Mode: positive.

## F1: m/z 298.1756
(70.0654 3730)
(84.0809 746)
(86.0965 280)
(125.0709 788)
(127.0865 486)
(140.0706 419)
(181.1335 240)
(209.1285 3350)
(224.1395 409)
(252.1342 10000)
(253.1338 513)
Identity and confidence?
Mass differences fit C2H6O to 252.1342. Formula candidates: C14H24N3O4+ 0.89. Top candidate: [M+H]+ of C14H23N3O4. If C14H24N3O4+: peaks explained: 252.1342 C12H18N3O3+, 224.1395 C11H18N3O2+, 209.1285 C11H17N2O2+, 140.0706 C7H10NO2+, 127.0865 C6H11N2O+, 125.0709 C6H9N2O+, 84.0809 C5H10N+, 70.0654 C4H8N+. Elutes at 2.7 min.

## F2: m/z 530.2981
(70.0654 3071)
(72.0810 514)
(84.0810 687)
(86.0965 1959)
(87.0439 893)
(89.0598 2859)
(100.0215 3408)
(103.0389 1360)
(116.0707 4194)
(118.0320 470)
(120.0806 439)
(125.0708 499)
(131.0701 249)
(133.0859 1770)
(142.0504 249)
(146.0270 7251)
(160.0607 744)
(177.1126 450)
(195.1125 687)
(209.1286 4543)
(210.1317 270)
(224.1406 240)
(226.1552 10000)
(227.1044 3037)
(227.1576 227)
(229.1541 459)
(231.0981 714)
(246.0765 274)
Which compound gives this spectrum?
Low-mass fragments fit 160.0607 C6H10NO4+, 116.0707 C5H10NO2+, 103.0389 C4H7O3+, 89.0598 C4H9O2+, 87.0439 C4H7O2+, 86.0965 C5H12N+, 84.0810 C5H10N+, 72.0810 C4H10N+, 70.0654 C4H8N+. Often a marker: 89.0598 (polyethylene glycol unit), 86.0965 (leucine or isoleucine immonium), 70.0654 (proline immonium); isomers are possible. Elutes at 2.6 min.

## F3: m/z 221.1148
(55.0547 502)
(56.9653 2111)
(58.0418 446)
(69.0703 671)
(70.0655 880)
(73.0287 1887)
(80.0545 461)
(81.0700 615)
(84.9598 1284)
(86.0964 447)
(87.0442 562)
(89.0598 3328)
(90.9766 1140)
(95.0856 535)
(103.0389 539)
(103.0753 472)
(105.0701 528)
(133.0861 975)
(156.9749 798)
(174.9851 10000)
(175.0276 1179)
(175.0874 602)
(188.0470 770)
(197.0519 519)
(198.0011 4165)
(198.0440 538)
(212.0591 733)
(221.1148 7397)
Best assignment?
Best ion formula, uncertain: C11H18NaO3+. Another ion of the same compound would help confirm this. Some main peaks are unassigned, so the spectrum may be mixed. Elutes at 3.3 min.

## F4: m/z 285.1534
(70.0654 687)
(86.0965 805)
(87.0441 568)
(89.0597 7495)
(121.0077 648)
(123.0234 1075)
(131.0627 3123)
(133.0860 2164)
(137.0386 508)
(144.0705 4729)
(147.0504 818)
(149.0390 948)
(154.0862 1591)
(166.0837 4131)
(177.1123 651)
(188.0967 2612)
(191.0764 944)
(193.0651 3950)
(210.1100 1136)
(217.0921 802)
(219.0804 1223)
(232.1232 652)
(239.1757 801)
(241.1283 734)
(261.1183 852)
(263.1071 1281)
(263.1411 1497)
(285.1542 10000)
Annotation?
Low-mass fragments fit 89.0597 C4H9O2+, 87.0441 C4H7O2+, 86.0965 C5H12N+, 70.0654 C4H8N+. Often a marker: 89.0597 (polyethylene glycol unit); isomers are possible. Elutes at 3.0 min.

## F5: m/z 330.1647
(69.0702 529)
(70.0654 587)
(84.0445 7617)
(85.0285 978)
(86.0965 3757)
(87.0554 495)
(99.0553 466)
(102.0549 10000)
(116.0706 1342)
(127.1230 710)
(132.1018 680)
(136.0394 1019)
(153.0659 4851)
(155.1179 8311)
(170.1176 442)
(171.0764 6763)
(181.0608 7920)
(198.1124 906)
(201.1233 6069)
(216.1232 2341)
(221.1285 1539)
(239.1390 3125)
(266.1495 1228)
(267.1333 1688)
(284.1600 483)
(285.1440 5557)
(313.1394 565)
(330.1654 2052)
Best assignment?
Mass differences fit CH3NO to 285.1440, CH2O2 + H2O to 266.1495, C5H7NO3 to 201.1233. Low-mass fragments fit 171.0764 C7H11N2O3+, 155.1179 C8H15N2O+, 153.0659 C7H9N2O2+, 132.1018 C6H14NO2+, 127.1230 C7H15N2+, 116.0706 C5H10NO2+, 102.0549 C4H8NO2+, 86.0965 C5H12N+, 85.0285 C4H5O2+, 84.0445 C4H6NO+, 70.0654 C4H8N+, 69.0702 C5H9+. Often a marker: 86.0965 (leucine or isoleucine immonium), 84.0445 (glutamate or glutamine fragment); isomers are possible. Elutes at 2.8 min.

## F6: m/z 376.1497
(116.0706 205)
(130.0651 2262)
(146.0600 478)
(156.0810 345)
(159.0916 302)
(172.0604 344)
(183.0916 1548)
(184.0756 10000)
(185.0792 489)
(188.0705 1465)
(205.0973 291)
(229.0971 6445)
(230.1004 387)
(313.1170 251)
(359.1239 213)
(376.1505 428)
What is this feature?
Formula candidates: C18H22N3O6+ 0.89. Top candidate: [M+H]+ of C18H21N3O6. If C18H22N3O6+: peaks explained: 229.0971 C13H13N2O2+, 188.0705 C11H10NO2+, 184.0756 C12H10NO+, 183.0916 C12H11N2+, 146.0600 C9H8NO+, 130.0651 C9H8N+. Elutes at 2.8 min.

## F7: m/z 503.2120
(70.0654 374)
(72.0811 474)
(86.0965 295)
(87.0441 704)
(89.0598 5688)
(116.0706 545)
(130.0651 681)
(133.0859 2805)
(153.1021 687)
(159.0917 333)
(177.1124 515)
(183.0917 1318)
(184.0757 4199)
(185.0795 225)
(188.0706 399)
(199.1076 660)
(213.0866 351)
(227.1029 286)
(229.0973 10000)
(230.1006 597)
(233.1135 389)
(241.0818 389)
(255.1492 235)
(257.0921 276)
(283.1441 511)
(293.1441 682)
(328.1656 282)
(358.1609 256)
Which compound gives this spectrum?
Low-mass fragments fit 153.1021 C8H13N2O+, 130.0651 C9H8N+, 116.0706 C5H10NO2+, 89.0598 C4H9O2+, 87.0441 C4H7O2+. Often a marker: 89.0598 (polyethylene glycol unit); isomers are possible. Elutes at 3.0 min.

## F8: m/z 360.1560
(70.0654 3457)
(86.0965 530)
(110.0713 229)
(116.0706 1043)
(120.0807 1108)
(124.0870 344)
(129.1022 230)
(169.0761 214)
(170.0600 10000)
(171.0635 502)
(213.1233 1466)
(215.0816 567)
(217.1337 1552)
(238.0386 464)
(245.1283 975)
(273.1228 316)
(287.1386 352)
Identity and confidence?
Low-mass fragments fit 120.0807 C8H10N+, 116.0706 C5H10NO2+, 86.0965 C5H12N+, 70.0654 C4H8N+. Often a marker: 70.0654 (proline immonium); isomers are possible. Formula candidates: C18H22N3O5+ 0.30. Elutes at 2.8 min.

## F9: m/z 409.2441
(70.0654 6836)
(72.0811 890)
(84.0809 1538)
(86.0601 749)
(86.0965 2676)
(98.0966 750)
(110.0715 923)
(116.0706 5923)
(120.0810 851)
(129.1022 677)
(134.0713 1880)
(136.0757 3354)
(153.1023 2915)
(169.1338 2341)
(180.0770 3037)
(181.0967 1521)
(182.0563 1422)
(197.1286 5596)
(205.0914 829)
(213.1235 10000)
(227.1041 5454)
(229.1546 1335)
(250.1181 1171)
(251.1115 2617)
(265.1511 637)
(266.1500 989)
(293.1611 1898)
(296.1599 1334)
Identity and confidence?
C20H33N4O5+; most likely C20H32N4O5 as [M+H]+. No structure assigned. (p = 0.75). Elutes at 2.6 min.
Candidates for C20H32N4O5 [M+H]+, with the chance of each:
  CC(C)C(N)C(=O)N1CCCC1C(=O)N1CCCC1C(=O)N1CCCC1C(=O)O (in silico) 11%
  CC(C)C(NC(=O)C1CCCN1)C(=O)N1CCCC1C(=O)N1CCCC1C(=O)O (in silico) 4%
  other 85%
Peak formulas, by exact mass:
  296.1599 = C14H22N3O4+ (loss of C6H11NO)
  293.1611 = C14H21N4O3+ (loss of C6H12O2)
  266.1500 = C13H20N3O3+ (loss of C7H13NO2)
  265.1511 = C9H21N4O5+ (loss of C11H12)
  250.1181 = C12H16N3O3+ (loss of C8H17NO2)
  229.1546 = C11H21N2O3+ (loss of C9H12N2O2)
  213.1235 = C10H17N2O3+ (loss of C10H16N2O2)
  197.1286 = C10H17N2O2+
  182.0563 = C7H8N3O3+
  181.0967 = C9H13N2O2+
  180.0770 = C8H10N3O2+
  169.1338 = C9H17N2O+
  153.1023 = C8H13N2O+
  136.0757 = C8H10NO+
  134.0713 = C7H8N3+
  129.1022 = C6H13N2O+
  120.0810 = C8H10N+
  116.0706 = C5H10NO2+
  110.0715 = C5H8N3+
  98.0966 = C6H12N+
  86.0965 = C5H12N+
  86.0601 = C4H8NO+
  84.0809 = C5H10N+
  72.0811 = C4H10N+
  70.0654 = C4H8N+

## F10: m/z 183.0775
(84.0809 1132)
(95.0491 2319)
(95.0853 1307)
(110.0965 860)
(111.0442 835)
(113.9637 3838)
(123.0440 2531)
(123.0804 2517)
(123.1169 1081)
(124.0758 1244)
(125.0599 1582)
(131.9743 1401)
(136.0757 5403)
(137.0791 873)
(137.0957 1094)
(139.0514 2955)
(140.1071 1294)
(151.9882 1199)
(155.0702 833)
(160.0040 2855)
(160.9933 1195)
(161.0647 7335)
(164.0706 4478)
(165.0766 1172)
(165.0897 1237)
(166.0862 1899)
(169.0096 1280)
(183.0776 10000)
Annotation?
Low-mass fragments fit 155.0702 C8H11O3+, 136.0757 C8H10NO+, 125.0599 C7H9O2+, 124.0758 C7H10NO+, 123.0440 C7H7O2+, 111.0442 C6H7O2+, 95.0853 C7H11+, 95.0491 C6H7O+, 84.0809 C5H10N+. Often a marker: 136.0757 (tyrosine immonium), 84.0809 (lysine or pipecolate immonium); isomers are possible. Elutes at 2.6 min.

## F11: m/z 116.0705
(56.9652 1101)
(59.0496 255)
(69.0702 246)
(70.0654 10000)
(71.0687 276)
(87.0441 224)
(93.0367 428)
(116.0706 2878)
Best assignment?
[M+H]+ of C5H9NO2; a weak lead is Proline, O=C(O)C1CCCN1 or something close to it. Class: Carboxylic acids and derivatives. (p = 0.61). Elutes at 2.8 min.
Candidates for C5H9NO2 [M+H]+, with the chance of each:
  Proline, O=C(O)C1CCCN1 22%
  other 78%
Peak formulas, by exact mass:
  116.0706 = C5H10NO2+ (precursor)
  70.0654 = C4H8N+ (loss of CH2O2)

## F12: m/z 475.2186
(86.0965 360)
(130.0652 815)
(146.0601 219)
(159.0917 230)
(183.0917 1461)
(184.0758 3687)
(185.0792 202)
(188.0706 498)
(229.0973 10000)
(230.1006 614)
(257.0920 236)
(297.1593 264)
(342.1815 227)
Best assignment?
Low-mass fragments fit 130.0652 C9H8N+. Formula candidates: C23H31N4O7+ 0.25. Elutes at 3.1 min.

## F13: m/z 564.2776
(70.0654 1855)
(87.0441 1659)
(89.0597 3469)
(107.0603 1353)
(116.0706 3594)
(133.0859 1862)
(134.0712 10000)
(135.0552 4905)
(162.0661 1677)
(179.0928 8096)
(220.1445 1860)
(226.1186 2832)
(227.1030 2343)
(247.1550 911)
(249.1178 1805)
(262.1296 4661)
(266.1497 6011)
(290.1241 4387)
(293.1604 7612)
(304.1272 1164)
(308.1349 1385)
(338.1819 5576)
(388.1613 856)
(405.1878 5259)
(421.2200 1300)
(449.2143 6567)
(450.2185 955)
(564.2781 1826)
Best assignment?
Low-mass fragments fit 134.0712 C7H8N3+, 116.0706 C5H10NO2+, 107.0603 C6H7N2+, 89.0597 C4H9O2+, 87.0441 C4H7O2+, 70.0654 C4H8N+. Often a marker: 89.0597 (polyethylene glycol unit), 70.0654 (proline immonium); isomers are possible. Elutes at 2.7 min.

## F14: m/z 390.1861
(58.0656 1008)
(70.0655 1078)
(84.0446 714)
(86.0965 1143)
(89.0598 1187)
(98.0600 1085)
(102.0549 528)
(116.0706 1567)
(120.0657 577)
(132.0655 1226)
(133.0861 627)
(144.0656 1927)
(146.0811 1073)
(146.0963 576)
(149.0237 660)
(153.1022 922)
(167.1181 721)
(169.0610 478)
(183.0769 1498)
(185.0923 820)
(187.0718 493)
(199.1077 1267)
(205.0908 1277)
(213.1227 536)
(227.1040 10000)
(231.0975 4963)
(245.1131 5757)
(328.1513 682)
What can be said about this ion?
Low-mass fragments fit 167.1181 C9H15N2O+, 153.1022 C8H13N2O+, 146.0963 C10H12N+, 146.0811 C6H12NO3+, 144.0656 C6H10NO3+, 132.0655 C5H10NO3+, 120.0657 C4H10NO3+, 116.0706 C5H10NO2+, 102.0549 C4H8NO2+, 98.0600 C5H8NO+, 89.0598 C4H9O2+, 86.0965 C5H12N+, 84.0446 C4H6NO+, 70.0655 C4H8N+, 58.0656 C3H8N+. Elutes at 2.6 min.

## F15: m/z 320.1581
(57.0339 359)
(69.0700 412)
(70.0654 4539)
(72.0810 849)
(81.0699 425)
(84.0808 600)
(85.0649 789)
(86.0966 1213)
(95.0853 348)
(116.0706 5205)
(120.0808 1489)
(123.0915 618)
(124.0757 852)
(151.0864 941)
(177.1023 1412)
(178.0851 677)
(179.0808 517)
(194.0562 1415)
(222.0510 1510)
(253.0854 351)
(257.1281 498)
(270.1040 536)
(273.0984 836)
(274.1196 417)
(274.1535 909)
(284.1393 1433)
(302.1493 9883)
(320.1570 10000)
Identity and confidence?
Low-mass fragments fit 151.0864 C8H11N2O+, 124.0757 C7H10NO+, 123.0915 C7H11N2+, 120.0808 C8H10N+, 116.0706 C5H10NO2+, 86.0966 C5H12N+, 85.0649 C5H9O+, 84.0808 C5H10N+, 72.0810 C4H10N+, 70.0654 C4H8N+. Often a marker: 120.0808 (phenylalanine immonium), 70.0654 (proline immonium); isomers are possible. Elutes at 2.7 min.

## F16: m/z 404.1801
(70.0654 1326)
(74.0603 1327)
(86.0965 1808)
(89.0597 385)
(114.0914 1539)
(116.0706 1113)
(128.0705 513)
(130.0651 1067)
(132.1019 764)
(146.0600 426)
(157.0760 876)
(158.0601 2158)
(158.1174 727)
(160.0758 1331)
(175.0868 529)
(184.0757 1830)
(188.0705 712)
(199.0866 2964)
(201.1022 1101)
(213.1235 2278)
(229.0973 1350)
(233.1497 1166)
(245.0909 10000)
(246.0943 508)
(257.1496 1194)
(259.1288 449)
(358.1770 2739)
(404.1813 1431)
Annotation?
C20H26N3O6+; most likely C20H25N3O6 as [M+H]+. No structure assigned. (p = 0.81). Elutes at 2.6 min.
Peak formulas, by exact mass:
  404.1813 = C20H26N3O6+ (precursor)
  358.1770 = C19H24N3O4+ (loss of CH2O2)
  259.1288 = C11H19N2O5+ (loss of C9H7NO)
  257.1496 = C12H21N2O4+ (loss of C8H5NO2)
  233.1497 = C10H21N2O4+ (loss of C10H5NO2)
  229.0973 = C13H13N2O2+ (loss of C7H13NO4)
  213.1235 = C10H17N2O3+ (loss of C10H9NO3)
  201.1022 = C12H13N2O+
  199.0866 = C12H11N2O+
  188.0705 = C11H10NO2+
  184.0757 = C12H10NO+
  175.0868 = C10H11N2O+
  160.0758 = C10H10NO+
  158.1174 = C8H16NO2+
  158.0601 = C10H8NO+
  157.0760 = C10H9N2+
  146.0600 = C9H8NO+
  132.1019 = C6H14NO2+
  130.0651 = C9H8N+
  128.0705 = C6H10NO2+
  116.0706 = C5H10NO2+
  114.0914 = C6H12NO+
  86.0965 = C5H12N+
  74.0603 = C3H8NO+
  70.0654 = C4H8N+

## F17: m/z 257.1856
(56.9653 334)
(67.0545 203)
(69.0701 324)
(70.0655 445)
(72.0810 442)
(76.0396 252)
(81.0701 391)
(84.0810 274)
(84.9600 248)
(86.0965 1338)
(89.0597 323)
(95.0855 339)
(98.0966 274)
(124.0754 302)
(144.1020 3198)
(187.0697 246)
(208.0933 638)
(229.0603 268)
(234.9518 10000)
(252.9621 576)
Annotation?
Best ion formula, uncertain: C13H25N2O3+. This spectrum alone may not be enough to confirm it. Some main peaks are unassigned, so the spectrum may be mixed. Elutes at 3.3 min.

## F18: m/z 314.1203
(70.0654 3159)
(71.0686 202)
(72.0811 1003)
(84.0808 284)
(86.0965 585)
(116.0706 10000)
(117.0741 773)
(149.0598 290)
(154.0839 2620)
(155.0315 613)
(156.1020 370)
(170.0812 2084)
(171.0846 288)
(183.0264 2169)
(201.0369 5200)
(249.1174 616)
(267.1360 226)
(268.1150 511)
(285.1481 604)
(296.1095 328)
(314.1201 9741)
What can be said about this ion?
Low-mass fragments fit 170.0812 C8H12NO3+, 116.0706 C5H10NO2+, 86.0965 C5H12N+, 72.0811 C4H10N+, 70.0654 C4H8N+. Often a marker: 70.0654 (proline immonium); isomers are possible. Formula candidates: C18H20NO2S+ 0.30; C12H21NNaO7+ 0.14. Elutes at 2.7 min.

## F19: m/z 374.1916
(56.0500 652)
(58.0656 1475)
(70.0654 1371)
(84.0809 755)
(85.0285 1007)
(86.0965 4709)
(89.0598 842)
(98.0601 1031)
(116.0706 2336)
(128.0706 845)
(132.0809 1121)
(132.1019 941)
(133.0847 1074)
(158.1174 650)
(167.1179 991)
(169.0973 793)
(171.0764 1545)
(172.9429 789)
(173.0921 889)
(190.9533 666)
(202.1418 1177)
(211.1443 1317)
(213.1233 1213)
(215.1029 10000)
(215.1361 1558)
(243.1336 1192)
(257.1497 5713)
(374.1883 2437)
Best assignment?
Formula candidates: C16H28N3O7+ 0.55. Top candidate: [M+H]+ of C16H27N3O7. If C16H28N3O7+: main product ions: 257.1497 C12H21N2O4+, 243.1336 C11H19N2O4+, 215.1029 C9H15N2O4+, 213.1233 C10H17N2O3+, 211.1443 C11H19N2O2+, 173.0921 C7H13N2O3+, 171.0764 C7H11N2O3+, 169.0973 C8H13N2O2+, 167.1179 C9H15N2O+, 158.1174 C8H16NO2+, 132.1019 C6H14NO2+, 132.0809 C9H10N+, 128.0706 C6H10NO2+, 116.0706 C5H10NO2+, 98.0601 C5H8NO+, 89.0598 C4H9O2+, 86.0965 C5H12N+, 85.0285 C4H5O2+, 84.0809 C5H10N+, 70.0654 C4H8N+, 58.0656 C3H8N+, 56.0500 C3H6N+. Elutes at 2.9 min.

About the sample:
Source: Homo sapiens
Acquired on: Q Exactive
Study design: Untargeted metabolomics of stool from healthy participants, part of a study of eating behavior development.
Extract: ethanol-water (9:1)
Method: C18 RP-UHPLC, Q Exactive, positive mode
Clinical group: healthy
Material: stool
Study: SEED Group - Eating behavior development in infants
Keywords: Metabolomics
MassIVE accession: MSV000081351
